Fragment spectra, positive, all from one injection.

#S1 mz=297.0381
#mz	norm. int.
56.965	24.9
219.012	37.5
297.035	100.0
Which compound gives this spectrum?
Best ion formula, uncertain: C14H10NaO6+. This ion alone may not settle the call. Eluted at 1.5 min.

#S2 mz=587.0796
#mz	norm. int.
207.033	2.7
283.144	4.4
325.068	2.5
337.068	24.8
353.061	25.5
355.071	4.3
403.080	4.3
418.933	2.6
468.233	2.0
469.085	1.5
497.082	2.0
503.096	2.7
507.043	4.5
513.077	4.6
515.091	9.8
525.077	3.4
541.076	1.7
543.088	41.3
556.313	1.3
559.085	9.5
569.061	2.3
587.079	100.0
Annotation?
Best ion formula, uncertain: C28H20NaO13+. This ion alone may not settle the call. Eluted at 1.7 min.
Annotated peaks: 513.077 C26H18NaO10+ (C2H2O3 lost) | 525.077 C27H18NaO10+ (CH2O3 lost) | 541.076 C27H18NaO11+ (CH2O2 lost) | 543.088 C27H20NaO11+ (CO2 lost) | 559.085 C27H20NaO12+ (CO lost) | 569.061 C28H18NaO12+ (H2O lost) | 587.079 C28H20NaO13+ precursor

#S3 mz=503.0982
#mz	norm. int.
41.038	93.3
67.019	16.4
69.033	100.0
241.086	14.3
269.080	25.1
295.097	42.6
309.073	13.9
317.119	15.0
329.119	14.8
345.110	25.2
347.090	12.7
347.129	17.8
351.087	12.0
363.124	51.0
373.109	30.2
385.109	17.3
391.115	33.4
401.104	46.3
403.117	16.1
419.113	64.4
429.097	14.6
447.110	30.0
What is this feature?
Candidate ion formulas, none certain: C27H19O10+ (100% of fragment height). Losses from the precursor: C2H2O3 to 429.097. Low-mass fragments fit 67.019 C4H3O+, 41.038 C3H5+. Eluted at 2.6 min.

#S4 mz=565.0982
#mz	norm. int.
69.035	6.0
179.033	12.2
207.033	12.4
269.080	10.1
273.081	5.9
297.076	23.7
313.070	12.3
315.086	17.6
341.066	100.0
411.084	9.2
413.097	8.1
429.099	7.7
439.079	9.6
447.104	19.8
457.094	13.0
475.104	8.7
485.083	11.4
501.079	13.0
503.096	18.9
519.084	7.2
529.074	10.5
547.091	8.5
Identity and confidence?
Best ion formula, uncertain: C28H21O13+. A better scan would help confirm this. Eluted at 1.6 min.
Annotated peaks: 69.035 C4H5O+ | 179.033 C9H7O4+ | 269.080 C16H13O4+ | 297.076 C17H13O5+ | 313.070 C17H13O6+ | 315.086 C17H15O6+ | 341.066 C18H13O7+ | 411.084 C25H15O6+ | 413.097 C25H17O6+ | 429.099 C25H17O7+ | 439.079 C26H15O7+ | 447.104 C25H19O8+ | 457.094 C26H17O8+ | 475.104 C26H19O9+ (C2H2O4 lost) | 485.083 C27H17O9+ (CH4O4 lost) | 501.079 C27H17O10+ (CH2O2 + H2O lost) | 503.096 C27H19O10+ (CH2O3 lost) | 529.074 C28H17O11+ (2 H2O lost) | 547.091 C28H19O12+ (H2O lost)

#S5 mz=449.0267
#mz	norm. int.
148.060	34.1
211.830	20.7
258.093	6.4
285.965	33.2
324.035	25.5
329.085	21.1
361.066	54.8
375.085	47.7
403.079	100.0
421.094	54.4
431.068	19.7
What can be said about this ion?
Best ion formula, uncertain: C21H14KO9+. This ion alone may not settle the call. Some main peaks are unassigned, so the spectrum may be mixed. Eluted at 2.0 min.

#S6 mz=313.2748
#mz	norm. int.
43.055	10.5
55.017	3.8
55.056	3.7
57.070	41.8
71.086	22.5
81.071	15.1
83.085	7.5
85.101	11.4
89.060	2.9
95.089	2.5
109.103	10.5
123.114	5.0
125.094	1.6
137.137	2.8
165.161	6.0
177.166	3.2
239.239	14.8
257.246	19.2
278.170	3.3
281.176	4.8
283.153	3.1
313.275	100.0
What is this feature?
Likely the lipid MG 16:0 (C19H38O4, [M+H-H2O]+). Eluted at 2.6 min.
Annotated peaks: 43.055 C3H7+ | 55.017 C3H3O+ | 55.056 C4H7+ | 57.070 C4H9+ | 71.086 C5H11+ | 81.071 C6H9+ | 83.085 C6H11+ | 85.101 C6H13+ | 109.103 C8H13+ | 239.239 C16H31O+ (C3H6O2 lost) | 257.246 C16H33O2+ (C3H4O lost) | 313.275 C19H37O3+ precursor

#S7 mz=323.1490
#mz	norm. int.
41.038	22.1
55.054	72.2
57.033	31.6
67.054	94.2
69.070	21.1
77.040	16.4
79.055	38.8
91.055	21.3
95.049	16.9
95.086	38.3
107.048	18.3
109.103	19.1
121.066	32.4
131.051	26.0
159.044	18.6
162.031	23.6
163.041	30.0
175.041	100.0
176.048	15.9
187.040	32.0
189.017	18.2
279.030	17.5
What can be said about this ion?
Reads as metal adduct ion. Eluted at 2.0 min.

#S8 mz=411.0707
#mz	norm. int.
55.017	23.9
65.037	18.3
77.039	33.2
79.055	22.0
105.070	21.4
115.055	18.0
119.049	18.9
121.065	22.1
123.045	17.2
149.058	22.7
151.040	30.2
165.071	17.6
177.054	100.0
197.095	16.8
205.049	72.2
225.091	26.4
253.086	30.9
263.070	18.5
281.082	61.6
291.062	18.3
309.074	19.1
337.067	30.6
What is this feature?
Ion C21H15O9+, likely [M+H]+ of C21H14O9; structure open. Eluted at 2.0 min.
Annotated peaks: 55.017 C3H3O+ | 65.037 C5H5+ | 77.039 C6H5+ | 79.055 C6H7+ | 115.055 C9H7+ | 119.049 C8H7O+ | 123.045 C7H7O2+ | 149.058 C9H9O2+ | 151.040 C8H7O3+ | 165.071 C13H9+ | 177.054 C10H9O3+ | 205.049 C11H9O4+ | 263.070 C17H11O3+ | 281.082 C17H13O4+ | 291.062 C18H11O4+ | 309.074 C18H13O5+ | 337.067 C19H13O6+ (C2H2O3 lost)

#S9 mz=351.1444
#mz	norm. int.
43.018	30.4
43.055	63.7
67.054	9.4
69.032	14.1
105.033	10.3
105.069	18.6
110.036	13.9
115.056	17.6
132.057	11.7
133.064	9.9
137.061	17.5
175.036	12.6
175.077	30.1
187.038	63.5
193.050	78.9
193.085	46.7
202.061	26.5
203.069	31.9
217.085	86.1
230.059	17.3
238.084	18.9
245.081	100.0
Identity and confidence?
Candidate ion formulas, none certain: C19H19N4O3+ (95% of fragment height). Low-mass fragments fit 43.055 C3H7+, 43.018 C2H3O+. Eluted at 2.5 min.

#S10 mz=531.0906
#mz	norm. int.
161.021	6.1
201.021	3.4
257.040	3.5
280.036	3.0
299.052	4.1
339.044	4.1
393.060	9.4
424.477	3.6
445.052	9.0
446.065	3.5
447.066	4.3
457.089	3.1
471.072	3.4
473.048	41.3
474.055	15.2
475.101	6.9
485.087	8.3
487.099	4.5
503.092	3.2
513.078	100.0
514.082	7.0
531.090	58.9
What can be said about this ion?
Candidate ion formulas, none certain: C28H19O11+ (97% of fragment height); C20H23N2O13S+ (97% of fragment height). Under C28H19O11+: main product ions: 513.078 C28H17O10+, 487.099 C27H19O9+, 485.087 C27H17O9+, 475.101 C26H19O9+, 473.048 C25H13O10+, 447.066 C24H15O9+, 445.052 C24H13O9+, 393.060 C21H13O8+, 299.052 C16H11O6+, 161.021 C9H5O3+. Losses from the precursor: H2O to 513.078. Eluted at 2.1 min.

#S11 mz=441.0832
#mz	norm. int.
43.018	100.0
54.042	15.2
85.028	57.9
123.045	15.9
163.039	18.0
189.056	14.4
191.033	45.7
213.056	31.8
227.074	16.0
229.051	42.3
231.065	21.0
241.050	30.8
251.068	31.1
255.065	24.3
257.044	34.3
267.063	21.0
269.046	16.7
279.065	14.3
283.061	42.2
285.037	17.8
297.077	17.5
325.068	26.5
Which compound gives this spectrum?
Ion C22H17O10+, likely [M+H]+ of C22H16O10; structure open. A better scan would help confirm this. Eluted at 1.6 min.
Annotated peaks: 43.018 C2H3O+ | 85.028 C4H5O2+ | 123.045 C7H7O2+ | 163.039 C9H7O3+ | 189.056 C11H9O3+ | 191.033 C10H7O4+ | 213.056 C13H9O3+ | 229.051 C13H9O4+ | 231.065 C13H11O4+ | 241.050 C14H9O4+ | 251.068 C16H11O3+ | 255.065 C15H11O4+ | 257.044 C14H9O5+ | 267.063 C16H11O4+ | 269.046 C15H9O5+ | 279.065 C17H11O4+ | 283.061 C16H11O5+ | 285.037 C15H9O6+ | 297.077 C17H13O5+ | 325.068 C18H13O6+

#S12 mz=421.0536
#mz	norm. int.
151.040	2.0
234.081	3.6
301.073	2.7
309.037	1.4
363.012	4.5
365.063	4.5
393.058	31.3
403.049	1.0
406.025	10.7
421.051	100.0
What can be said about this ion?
Best ion formula, uncertain: C20H14NaO9+. This ion alone may not settle the call. Eluted at 1.6 min.
Annotated peaks: 151.040 C8H7O3+ | 301.073 C16H13O6+ | 393.058 C19H14NaO8+ (CO lost) | 421.051 C20H14NaO9+ precursor

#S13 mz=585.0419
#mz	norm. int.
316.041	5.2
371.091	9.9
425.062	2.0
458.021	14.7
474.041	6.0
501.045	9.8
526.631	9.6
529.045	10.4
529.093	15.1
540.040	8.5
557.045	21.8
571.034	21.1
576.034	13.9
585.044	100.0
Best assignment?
Composition C28H18KO12+; not identified further. This ion alone may not settle the call. Eluted at 2.4 min.

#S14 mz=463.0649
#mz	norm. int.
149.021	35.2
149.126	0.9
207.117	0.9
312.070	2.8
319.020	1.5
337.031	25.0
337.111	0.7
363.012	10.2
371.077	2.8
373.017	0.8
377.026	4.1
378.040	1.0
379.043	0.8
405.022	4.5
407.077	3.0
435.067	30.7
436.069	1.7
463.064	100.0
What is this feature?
Ion C22H16NaO10+, likely [M+Na]+ of C22H16O10; structure open. This ion alone may not settle the call. Eluted at 1.5 min.
Annotated peaks: 149.021 C6H6NaO3+ | 435.067 C21H16NaO9+ (CO lost) | 463.064 C22H16NaO10+ precursor

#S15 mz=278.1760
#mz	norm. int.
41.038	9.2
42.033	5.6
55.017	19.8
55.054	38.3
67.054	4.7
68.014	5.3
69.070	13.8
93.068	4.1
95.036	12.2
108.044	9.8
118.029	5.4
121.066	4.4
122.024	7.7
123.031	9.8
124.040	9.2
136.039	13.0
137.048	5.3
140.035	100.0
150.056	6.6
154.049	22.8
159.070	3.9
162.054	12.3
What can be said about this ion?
Best ion formula, uncertain: C16H24NO3+. Eluted at 2.6 min.
Annotated peaks: 41.038 C3H5+ | 42.033 C2H4N+ | 55.017 C3H3O+ | 55.054 C4H7+ | 67.054 C5H7+ | 68.014 C3H2NO+ | 69.070 C5H9+ | 93.068 C7H9+ | 108.044 C6H6NO+ | 118.029 C7H4NO+ | 121.066 C8H9O+ | 122.024 C6H4NO2+ | 124.040 C6H6NO2+ | 136.039 C7H6NO2+ | 140.035 C6H6NO3+ | 150.056 C8H8NO2+ | 154.049 C7H8NO3+ | 162.054 C9H8NO2+
Candidates for C16H23NO3 [M+H]+, with the chance of each: Cordypyridone B, C=CC1(C)CC(C)CC(C)C1c1c(O)ccn(O)c1=O, p=10% | CC1CC(C)C2c3c(ccn(O)c3=O)OC(C)C2(C)C1, p=10% | Hypocrellutin A, CC1CC(C)C2c3c(ccn(O)c3=O)OC(C)(C1)C2C, p=4% | C=CCC1CC(C)CC(C)C1c1c(O)ccn(O)c1=O, p=3% | something else, p=73%

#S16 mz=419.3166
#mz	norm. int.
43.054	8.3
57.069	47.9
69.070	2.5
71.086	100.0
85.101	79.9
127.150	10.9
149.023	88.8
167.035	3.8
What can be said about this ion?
[M+H]+ of C26H42O4; probably Diisononyl phthalate, CC(C)CCCCCCOC(=O)c1ccccc1C(=O)OCCCCCCC(C)C or a near isomer. Class: Benzene and substituted derivatives. A better scan would help confirm this. Eluted at 2.7 min.
Annotated peaks: 43.054 C3H7+ | 57.069 C4H9+ | 71.086 C5H11+ | 85.101 C6H13+ | 127.150 C9H19+ | 149.023 C8H5O3+
Candidates for C26H42O4 [M+H]+, with the chance of each: Diisononyl phthalate, CC(C)CCCCCCOC(=O)c1ccccc1C(=O)OCCCCCCC(C)C, p=71% | Bis(3,5,5-trimethylhexyl) phthalate, CC(CCOC(=O)c1ccccc1C(=O)OCCC(C)CC(C)(C)C)CC(C)(C)C, p=7% | something else, p=22%

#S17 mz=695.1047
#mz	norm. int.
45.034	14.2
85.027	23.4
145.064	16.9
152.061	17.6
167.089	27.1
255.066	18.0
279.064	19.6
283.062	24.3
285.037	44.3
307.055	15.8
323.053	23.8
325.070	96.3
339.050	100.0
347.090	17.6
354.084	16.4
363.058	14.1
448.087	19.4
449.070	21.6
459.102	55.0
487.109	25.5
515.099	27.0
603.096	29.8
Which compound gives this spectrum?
Best ion formula, uncertain: C36H23O15+. This ion alone may not settle the call. Eluted at 2.5 min.
Annotated peaks: 45.034 C2H5O+ | 85.027 C4H5O2+ | 145.064 C10H9O+ | 255.066 C15H11O4+ | 279.064 C17H11O4+ | 285.037 C15H9O6+ | 323.053 C18H11O6+ | 325.070 C18H13O6+ | 339.050 C18H11O7+ | 347.090 C21H15O5+ | 515.099 C28H19O10+ | 603.096 C34H19O11+ (C2H4O4 lost)

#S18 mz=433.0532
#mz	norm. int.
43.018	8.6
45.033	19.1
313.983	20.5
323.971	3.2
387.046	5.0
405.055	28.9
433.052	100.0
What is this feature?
Ion C21H14NaO9+, likely [M+Na]+ of C21H14O9; structure open. This ion alone may not settle the call. Eluted at 2.1 min.
Annotated peaks: 43.018 C2H3O+ | 45.033 C2H5O+ | 387.046 C20H12NaO7+ (CH2O2 lost) | 405.055 C20H14NaO8+ (CO lost) | 433.052 C21H14NaO9+ precursor

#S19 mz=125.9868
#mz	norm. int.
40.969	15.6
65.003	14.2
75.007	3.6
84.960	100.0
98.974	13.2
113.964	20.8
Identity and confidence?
Reads as inorganic or metal-containing ion. A better scan would help confirm this. Eluted at 1.9 min.

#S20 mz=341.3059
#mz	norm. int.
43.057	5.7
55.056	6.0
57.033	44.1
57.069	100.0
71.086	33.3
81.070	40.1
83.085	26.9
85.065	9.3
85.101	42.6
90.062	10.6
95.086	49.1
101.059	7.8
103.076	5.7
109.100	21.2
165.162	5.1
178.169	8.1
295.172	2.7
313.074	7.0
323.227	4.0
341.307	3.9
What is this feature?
Likely the lipid MG 18:0 (C21H42O4, [M+H-H2O]+). Eluted at 2.6 min.
Annotated peaks: 55.056 C4H7+ | 57.033 C3H5O+ | 57.069 C4H9+ | 71.086 C5H11+ | 81.070 C6H9+ | 83.085 C6H11+ | 85.065 C5H9O+ | 85.101 C6H13+ | 95.086 C7H11+ | 101.059 C5H9O2+ | 103.076 C5H11O2+ | 109.100 C8H13+ | 165.162 C12H21+ | 341.307 C21H41O3+ precursor

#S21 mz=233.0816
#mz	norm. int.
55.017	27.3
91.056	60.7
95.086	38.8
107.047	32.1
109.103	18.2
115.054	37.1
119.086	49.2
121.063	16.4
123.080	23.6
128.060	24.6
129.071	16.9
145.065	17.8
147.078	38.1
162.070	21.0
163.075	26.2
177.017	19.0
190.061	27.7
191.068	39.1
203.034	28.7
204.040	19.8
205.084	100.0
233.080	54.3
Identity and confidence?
Composition C13H13O4+; not identified further. Eluted at 2.6 min.
Annotated peaks: 55.017 C3H3O+ | 91.056 C7H7+ | 107.047 C7H7O+ | 115.054 C9H7+ | 119.086 C9H11+ | 121.063 C8H9O+ | 129.071 C10H9+ | 145.065 C10H9O+ (C3H4O3 lost) | 147.078 C10H11O+ (C3H2O3 lost) | 163.075 C10H11O2+ (C3H2O2 lost) | 177.017 C9H5O4+ (C4H8 lost) | 191.068 C11H11O3+ (C2H2O lost) | 203.034 C11H7O4+ (C2H6 lost) | 205.084 C12H13O3+ (CO lost) | 233.080 C13H13O4+ precursor
Candidates, with the chance of each: Citrinin, CC1=C2C(=COC(C)C2C)C(=O)C(C(=O)O)=C1O as [M+H-H2O]+, p=30% | 5-acetyl-6-hydroxy-2-isopropylidene-3(2h)-benzofuranone, CC(=O)c1cc2c(cc1O)OC(=C(C)C)C2=O as [M+H]+, p=4% | something else, p=66%

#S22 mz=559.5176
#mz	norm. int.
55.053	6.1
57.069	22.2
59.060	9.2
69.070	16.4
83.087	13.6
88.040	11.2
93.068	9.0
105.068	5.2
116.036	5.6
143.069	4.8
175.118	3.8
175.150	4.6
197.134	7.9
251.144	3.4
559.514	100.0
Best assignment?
Ion C34H68N2NaO2+, likely [M+Na]+ of C34H68N2O2; structure open. This ion alone may not settle the call. Eluted at 2.7 min.
Annotated peaks: 55.053 C4H7+ | 57.069 C4H9+ | 59.060 C2H7N2+ | 69.070 C5H9+ | 83.087 C6H11+ | 88.040 C3H6NO2+ | 559.514 C34H68N2NaO2+ precursor

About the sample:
Organism: Penicillium phoeniceum
MS platform: 6545 Q-TOF LC/MS
Genotype: wild type
Extract: diluted in acetonitrile
Strain: CBS 249.31
Medium: CY90
Time: 11 days
Dataset: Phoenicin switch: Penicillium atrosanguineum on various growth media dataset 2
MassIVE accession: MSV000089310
